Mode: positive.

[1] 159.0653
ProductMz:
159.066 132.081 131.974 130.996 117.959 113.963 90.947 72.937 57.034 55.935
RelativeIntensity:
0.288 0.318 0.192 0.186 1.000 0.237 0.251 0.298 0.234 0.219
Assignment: Tentative composition C7H11O4+. A better scan would help confirm this. RT 116 s.

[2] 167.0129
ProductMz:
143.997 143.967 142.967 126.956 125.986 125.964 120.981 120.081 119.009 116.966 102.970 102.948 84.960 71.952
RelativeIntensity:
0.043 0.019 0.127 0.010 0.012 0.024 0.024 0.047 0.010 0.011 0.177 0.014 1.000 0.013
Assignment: Reads as inorganic or metal-containing ion. RT 118 s.

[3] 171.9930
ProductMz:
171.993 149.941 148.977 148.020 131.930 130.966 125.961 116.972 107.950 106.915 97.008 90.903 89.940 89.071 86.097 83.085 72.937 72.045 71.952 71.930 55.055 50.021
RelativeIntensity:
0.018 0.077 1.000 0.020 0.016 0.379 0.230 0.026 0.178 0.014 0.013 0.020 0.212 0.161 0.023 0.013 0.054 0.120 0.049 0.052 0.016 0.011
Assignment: Reads as inorganic or metal-containing ion. RT 120 s.

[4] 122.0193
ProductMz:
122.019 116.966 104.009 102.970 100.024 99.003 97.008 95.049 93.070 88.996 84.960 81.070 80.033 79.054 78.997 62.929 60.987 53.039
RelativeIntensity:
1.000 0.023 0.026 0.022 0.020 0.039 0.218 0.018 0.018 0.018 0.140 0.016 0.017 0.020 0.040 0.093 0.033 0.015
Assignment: Losses from the precursor: H2O to 104.009. RT 121 s.

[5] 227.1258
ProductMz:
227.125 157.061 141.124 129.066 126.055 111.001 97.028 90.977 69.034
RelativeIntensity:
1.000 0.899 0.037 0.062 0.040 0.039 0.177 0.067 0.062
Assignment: Small ions: 157.061 C6H9N2O3+, 97.028 C5H5O2+. RT 121 s.

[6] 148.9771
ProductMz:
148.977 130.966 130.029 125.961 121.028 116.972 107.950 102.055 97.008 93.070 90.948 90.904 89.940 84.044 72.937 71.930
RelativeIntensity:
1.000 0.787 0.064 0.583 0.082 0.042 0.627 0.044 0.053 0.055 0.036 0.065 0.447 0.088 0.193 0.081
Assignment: Reads as inorganic or metal-containing ion. RT 123 s.

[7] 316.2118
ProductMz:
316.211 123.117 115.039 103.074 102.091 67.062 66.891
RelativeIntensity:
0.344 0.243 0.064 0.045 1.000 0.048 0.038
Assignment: Ion C16H30NO5+, likely [M+H]+ of C16H29NO5; structure open. Class: Fatty Acyls. RT 124 s.
Chance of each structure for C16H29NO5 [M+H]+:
  COC(=O)CCC(=O)OCCN1C(C)(C)CC(O)CC1(C)C 11%
  CC1(C)CC(OC(=O)CCCC(=O)O)CC(C)(C)N1CCO (in silico) 3%
  COC(=O)CCC(=O)OC1CC(C)(C)N(CCO)C(C)(C)C1 (in silico) 3%
  not listed 83%
Peak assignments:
  316.211 = precursor
  123.117 = C9H15+ (C7H15NO5 lost)
  115.039 = C5H7O3+
  102.091 = C5H12NO+

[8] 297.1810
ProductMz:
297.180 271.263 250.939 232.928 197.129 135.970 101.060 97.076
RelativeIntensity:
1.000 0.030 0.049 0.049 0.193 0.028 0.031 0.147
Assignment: Tentative composition C15H25N2O4+. RT 124 s.
Peak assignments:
  297.180 = precursor
  197.129 = C10H17N2O2+ (C5H8O2 lost)
  101.060 = C5H9O2+ (C10H16N2O2 lost)
  97.076 = C5H9N2+

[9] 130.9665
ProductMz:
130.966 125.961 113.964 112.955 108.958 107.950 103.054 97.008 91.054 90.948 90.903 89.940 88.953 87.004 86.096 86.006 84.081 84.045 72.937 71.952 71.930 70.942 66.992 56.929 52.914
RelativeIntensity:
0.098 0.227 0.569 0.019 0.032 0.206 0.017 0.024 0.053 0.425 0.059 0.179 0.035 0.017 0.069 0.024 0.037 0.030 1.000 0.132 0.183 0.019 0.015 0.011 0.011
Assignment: Reads as inorganic or metal-containing ion. RT 128 s.

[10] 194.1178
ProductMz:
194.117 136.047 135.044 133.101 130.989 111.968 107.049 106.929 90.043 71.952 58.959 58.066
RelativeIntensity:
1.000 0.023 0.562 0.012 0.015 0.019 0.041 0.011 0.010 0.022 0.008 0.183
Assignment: [M]+ of C11H16NO2; best candidate, uncertain: (4-carboxyphenyl)methyl-trimethylazanium, C[N+](C)(C)Cc1ccc(C(=O)O)cc1. RT 130 s.
Chance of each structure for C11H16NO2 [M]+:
  (4-carboxyphenyl)methyl-trimethylazanium, C[N+](C)(C)Cc1ccc(C(=O)O)cc1 58%
  (3-carboxyphenyl)methyl-trimethylazanium, C[N+](C)(C)Cc1cccc(C(=O)O)c1 6%
  not listed 36%
Peak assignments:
  194.117 = precursor
  135.044 = C8H7O2+ (C3H9N lost)
  107.049 = C7H7O+ (C4H9NO lost)
  58.066 = C3H8N+ (C8H8O2 lost)

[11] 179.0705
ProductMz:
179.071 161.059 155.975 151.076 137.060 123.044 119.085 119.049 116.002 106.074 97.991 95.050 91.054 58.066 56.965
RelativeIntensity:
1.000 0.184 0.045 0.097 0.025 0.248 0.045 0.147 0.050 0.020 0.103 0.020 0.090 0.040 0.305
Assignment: Ion C10H11O3+, likely [M+H]+ of C10H10O3; structure open. RT 141 s.
Chance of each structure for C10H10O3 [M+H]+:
  5,6-dihydroxy-2-methyl-2,3-dihydroinden-1-one, CC1Cc2cc(O)c(O)cc2C1=O 9%
  Coniferyl aldehyde, COc1cc(C=CC=O)ccc1O 5%
  not listed 86%
Peak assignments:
  179.071 = precursor
  161.059 = C10H9O2+ (H2O lost)
  151.076 = C9H11O2+ (CO lost)
  137.060 = C8H9O2+ (C2H2O lost)
  123.044 = C7H7O2+ (C3H4O lost)
  119.049 = C8H7O+ (C2H4O2 lost)
  95.050 = C6H7O+ (C4H4O2 lost)
  91.054 = C7H7+ (C3H4O3 lost)

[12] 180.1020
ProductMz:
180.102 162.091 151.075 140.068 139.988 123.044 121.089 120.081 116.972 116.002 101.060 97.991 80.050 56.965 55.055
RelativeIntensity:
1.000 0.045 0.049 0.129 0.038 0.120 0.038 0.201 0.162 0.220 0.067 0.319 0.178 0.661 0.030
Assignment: The ion is C10H14NO2+. RT 141 s.

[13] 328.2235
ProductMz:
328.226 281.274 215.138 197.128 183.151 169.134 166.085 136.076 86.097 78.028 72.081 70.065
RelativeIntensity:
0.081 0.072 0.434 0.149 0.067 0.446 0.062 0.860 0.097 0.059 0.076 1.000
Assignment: [M+H]+ of C16H29N3O4; a weak lead is Ile-Pro-Val, CCC(C)C(N)C(=O)N1CCCC1C(=O)NC(C(=O)O)C(C)C or something close to it. RT 144 s.
Peak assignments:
  328.226 = precursor
  215.138 = C10H19N2O3+ (C6H11NO lost)
  197.128 = C10H17N2O2+ (C6H13NO2 lost)
  169.134 = C9H17N2O+ (C7H13NO3 lost)
  136.076 = C8H10NO+ (C8H20N2O3 lost)
  86.097 = C5H12N+
  72.081 = C4H10N+
  70.065 = C4H8N+

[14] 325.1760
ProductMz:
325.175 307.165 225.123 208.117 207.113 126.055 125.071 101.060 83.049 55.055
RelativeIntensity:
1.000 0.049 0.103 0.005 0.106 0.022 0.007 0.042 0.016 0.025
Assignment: Tentative composition C16H25N2O5+. A better scan would help confirm this. RT 145 s.
Peak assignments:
  325.175 = precursor
  307.165 = C16H23N2O4+ (H2O lost)
  225.123 = C11H17N2O3+ (C5H8O2 lost)
  207.113 = C11H15N2O2+ (C5H10O3 lost)
  126.055 = C6H8NO2+ (C10H17NO3 lost)
  125.071 = C6H9N2O+
  101.060 = C5H9O2+
  83.049 = C5H7O+
  55.055 = C4H7+

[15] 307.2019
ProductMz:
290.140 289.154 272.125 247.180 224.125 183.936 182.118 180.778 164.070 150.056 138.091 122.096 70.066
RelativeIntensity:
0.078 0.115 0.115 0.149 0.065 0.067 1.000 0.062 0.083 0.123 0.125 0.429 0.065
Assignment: Ion C17H27N2O3+, likely [M+H]+ of C17H26N2O3; structure open. A better scan would help confirm this. RT 148 s.
Peak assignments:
  247.180 = C15H23N2O+ (C2H4O2 lost)
  182.118 = C10H16NO2+ (C7H11NO lost)
  164.070 = C9H10NO2+ (C8H17NO lost)
  150.056 = C8H8NO2+ (C9H19NO lost)
  138.091 = C8H12NO+ (C9H15NO2 lost)
  122.096 = C8H12N+ (C9H15NO3 lost)
  70.066 = C4H8N+

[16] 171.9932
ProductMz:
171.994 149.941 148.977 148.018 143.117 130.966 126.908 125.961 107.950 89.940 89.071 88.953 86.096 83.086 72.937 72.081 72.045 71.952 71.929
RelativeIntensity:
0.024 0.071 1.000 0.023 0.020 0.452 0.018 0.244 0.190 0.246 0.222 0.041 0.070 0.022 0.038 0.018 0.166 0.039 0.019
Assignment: Reads as inorganic or metal-containing ion. RT 148 s.

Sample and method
Source: Rattus
Acquired on: Q Exactive
Preparation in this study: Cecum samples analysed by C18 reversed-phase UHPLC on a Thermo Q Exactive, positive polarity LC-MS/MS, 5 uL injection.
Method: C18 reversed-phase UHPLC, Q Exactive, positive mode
Material: cecum
Data set: SEED - Rat Cecum
Tags: SEED, CMI, rat, cecum
